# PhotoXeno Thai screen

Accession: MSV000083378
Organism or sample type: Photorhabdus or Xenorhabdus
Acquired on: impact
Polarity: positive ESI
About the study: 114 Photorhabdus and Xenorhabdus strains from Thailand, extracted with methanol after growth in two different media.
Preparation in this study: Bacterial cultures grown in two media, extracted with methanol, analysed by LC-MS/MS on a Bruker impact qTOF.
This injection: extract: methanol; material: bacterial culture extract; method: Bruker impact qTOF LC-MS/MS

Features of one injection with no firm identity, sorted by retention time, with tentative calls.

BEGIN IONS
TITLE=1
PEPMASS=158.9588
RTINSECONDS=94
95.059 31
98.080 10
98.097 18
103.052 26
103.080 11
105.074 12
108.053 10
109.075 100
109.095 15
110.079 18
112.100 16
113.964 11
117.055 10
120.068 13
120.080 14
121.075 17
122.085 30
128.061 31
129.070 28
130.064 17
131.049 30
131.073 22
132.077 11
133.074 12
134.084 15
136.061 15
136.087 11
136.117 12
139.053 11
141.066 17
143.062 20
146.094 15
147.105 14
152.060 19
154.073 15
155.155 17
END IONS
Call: No confident match or formula.

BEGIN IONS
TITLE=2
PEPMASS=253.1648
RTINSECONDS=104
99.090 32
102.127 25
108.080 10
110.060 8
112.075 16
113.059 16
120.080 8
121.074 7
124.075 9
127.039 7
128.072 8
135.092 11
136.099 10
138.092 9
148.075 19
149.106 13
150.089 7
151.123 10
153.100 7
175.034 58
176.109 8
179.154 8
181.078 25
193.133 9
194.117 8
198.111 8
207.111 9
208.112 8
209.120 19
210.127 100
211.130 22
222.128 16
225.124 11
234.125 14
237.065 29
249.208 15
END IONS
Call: Fragments with one fitting formula: 151.123 C9H15N2+, 138.092 C8H12NO+, 102.127 C6H16N+, 99.090 C5H11N2+.

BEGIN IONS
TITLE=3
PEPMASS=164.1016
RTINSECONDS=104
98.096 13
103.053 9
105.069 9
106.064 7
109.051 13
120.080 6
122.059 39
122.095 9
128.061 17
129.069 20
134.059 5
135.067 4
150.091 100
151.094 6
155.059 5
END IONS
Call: Tentative composition C5H14N3O3+. This ion alone may not settle the call. Much of the strong signal is not assigned to this ion.

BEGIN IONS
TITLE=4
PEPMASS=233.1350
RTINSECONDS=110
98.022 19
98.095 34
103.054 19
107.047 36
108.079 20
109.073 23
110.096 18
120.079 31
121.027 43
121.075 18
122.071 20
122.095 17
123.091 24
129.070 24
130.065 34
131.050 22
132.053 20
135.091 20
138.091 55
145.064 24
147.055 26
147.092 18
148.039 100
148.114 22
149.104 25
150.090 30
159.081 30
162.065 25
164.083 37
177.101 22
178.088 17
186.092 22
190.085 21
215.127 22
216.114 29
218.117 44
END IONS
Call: Fragments with one fitting formula: 98.095 C6H12N+.

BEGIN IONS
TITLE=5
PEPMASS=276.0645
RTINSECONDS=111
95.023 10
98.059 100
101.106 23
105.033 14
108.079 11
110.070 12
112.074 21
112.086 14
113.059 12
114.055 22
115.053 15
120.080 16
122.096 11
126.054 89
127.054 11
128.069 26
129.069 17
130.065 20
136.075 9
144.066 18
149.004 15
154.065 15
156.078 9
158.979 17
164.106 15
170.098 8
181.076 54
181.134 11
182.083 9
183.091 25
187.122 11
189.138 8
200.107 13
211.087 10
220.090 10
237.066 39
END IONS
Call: Fragments with one fitting formula: 114.055 C5H8NO2+, 101.106 C5H13N2+.

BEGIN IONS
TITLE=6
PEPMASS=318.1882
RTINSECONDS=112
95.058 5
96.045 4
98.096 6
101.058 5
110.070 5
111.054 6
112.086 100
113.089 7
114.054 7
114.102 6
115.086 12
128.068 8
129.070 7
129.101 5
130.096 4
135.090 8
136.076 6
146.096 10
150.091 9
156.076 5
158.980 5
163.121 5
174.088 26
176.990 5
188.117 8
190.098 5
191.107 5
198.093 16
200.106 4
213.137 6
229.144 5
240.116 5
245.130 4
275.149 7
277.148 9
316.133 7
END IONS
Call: Fragments with one fitting formula: 115.086 C5H11N2O+, 98.096 C6H12N+.

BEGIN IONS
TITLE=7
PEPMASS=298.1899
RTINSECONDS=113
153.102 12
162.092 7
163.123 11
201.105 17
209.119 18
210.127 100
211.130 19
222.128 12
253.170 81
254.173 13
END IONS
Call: Formula candidates: C18H24N3O+ (score 0.89, explains 79%). The first would be C18H23N3O as [M+H]+. If C18H24N3O+: peaks explained: 253.170 C17H21N2+, 222.128 C16H16N+, 210.127 C15H16N+, 163.123 C10H15N2+, 162.092 C10H12NO+, 153.102 C8H13N2O+. Losses from the precursor: CH3NO to 253.170.

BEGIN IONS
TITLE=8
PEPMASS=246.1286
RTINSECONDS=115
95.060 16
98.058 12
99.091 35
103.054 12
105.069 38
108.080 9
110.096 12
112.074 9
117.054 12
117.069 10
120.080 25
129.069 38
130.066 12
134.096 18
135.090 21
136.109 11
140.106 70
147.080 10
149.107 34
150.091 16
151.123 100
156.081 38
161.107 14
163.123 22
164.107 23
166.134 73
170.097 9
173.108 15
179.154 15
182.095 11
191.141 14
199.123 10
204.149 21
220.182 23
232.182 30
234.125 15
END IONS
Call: Fragments with one fitting formula: 99.091 C5H11N2+.

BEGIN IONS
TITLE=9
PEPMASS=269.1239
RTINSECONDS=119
97.968 17
115.053 18 C9H7+ (C7H10N2O2 lost)
129.069 15
149.107 43 C9H13N2+ (C7H4O2 lost)
150.091 23 C9H12NO+ (C7H5NO lost)
152.107 31
154.064 42 C11H8N+ (C5H9NO2 lost)
156.081 35 C11H10N+ (C5H7NO2 lost)
164.107 53 C10H14NO+ (C6H3NO lost)
167.074 18
180.081 29 C13H10N+ (C3H7NO2 lost)
181.076 100 C12H9N2+ (C4H8O2 lost)
191.073 15
193.089 38
193.133 18
196.112 41 C14H14N+ (C2H3NO2 lost)
197.073 17
197.126 16
199.087 17 C12H11N2O+ (C4H6O lost)
199.123 32 C13H15N2+ (C3H2O2 lost)
206.096 36 C15H12N+ (CH5NO2 lost)
207.105 18
208.112 28 C15H14N+ (CH3NO2 lost)
209.071 94 C13H9N2O+ (C3H8O lost)
210.078 31
211.086 39 C13H11N2O+ (C3H6O lost)
223.086 16 C14H11N2O+ (C2H6O lost)
224.107 40 C15H14NO+ (CH3NO lost)
225.109 15
227.082 93 C13H11N2O2+ (C3H6 lost)
228.085 14
236.094 66
237.065 36
237.100 16
251.118 90 C16H15N2O+ (H2O lost)
252.120 27
END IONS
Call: Ion C16H17N2O2+, likely [M+H]+ of C16H16N2O2; structure open.

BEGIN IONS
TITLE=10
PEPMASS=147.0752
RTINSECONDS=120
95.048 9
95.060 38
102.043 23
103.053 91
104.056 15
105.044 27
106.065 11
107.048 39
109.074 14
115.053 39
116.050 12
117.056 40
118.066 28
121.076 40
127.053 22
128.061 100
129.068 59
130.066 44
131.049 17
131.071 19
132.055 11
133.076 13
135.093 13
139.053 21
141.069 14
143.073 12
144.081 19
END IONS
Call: Ion C5H11N2O3+, likely [M+H]+ of C5H10N2O3; structure open. Much of the strong signal is not assigned to this ion.

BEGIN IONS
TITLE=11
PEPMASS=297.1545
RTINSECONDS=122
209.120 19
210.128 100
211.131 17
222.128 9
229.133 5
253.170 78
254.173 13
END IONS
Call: Formula candidates: C18H21N2O2+ (score 0.15, explains 81%).

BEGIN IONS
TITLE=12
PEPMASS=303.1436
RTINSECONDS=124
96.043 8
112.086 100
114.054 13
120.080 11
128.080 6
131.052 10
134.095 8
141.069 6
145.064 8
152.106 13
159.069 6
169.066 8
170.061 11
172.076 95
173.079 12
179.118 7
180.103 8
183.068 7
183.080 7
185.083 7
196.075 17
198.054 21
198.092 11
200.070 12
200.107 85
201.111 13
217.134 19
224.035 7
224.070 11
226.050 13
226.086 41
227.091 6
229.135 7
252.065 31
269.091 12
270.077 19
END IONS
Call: Probably not a sample metabolite as such: calcium adduct ion, CaC13H27O5+.

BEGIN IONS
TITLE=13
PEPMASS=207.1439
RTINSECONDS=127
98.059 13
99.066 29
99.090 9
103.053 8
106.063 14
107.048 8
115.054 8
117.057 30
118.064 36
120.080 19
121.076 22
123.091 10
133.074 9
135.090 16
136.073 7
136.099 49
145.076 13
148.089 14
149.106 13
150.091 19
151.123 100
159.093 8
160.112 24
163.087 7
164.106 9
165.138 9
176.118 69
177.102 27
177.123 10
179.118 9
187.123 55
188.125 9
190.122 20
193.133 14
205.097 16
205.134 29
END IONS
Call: Fragments with one fitting formula: 99.090 C5H11N2+.

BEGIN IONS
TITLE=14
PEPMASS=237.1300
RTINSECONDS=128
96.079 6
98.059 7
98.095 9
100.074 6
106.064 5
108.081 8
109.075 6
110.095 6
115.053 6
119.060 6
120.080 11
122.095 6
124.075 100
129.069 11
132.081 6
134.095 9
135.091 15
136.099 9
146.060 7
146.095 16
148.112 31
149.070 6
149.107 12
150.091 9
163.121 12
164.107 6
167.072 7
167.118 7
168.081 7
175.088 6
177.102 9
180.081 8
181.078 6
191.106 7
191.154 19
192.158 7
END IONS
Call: Fragments with one fitting formula: 108.081 C7H10N+, 98.095 C6H12N+.

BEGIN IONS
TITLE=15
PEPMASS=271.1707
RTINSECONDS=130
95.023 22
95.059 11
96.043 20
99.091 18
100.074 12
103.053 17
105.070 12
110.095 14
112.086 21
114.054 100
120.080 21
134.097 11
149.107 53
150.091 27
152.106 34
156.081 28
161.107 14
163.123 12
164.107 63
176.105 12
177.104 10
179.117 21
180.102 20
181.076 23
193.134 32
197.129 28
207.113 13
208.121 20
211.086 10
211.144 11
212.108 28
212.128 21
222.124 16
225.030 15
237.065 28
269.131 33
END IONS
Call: Fragments with one fitting formula: 99.091 C5H11N2+.

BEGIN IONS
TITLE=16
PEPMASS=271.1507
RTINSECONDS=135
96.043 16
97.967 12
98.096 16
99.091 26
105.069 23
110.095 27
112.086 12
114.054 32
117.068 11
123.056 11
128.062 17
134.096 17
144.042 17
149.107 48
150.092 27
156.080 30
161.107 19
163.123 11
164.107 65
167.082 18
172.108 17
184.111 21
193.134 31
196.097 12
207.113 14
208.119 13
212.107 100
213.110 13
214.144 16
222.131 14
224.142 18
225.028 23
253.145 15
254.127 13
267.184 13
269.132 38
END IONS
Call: Formula candidates: C15H19N4O+ (score 0.27, explains 78%). Fragments with one fitting formula: 99.091 C5H11N2+, 98.096 C6H12N+.
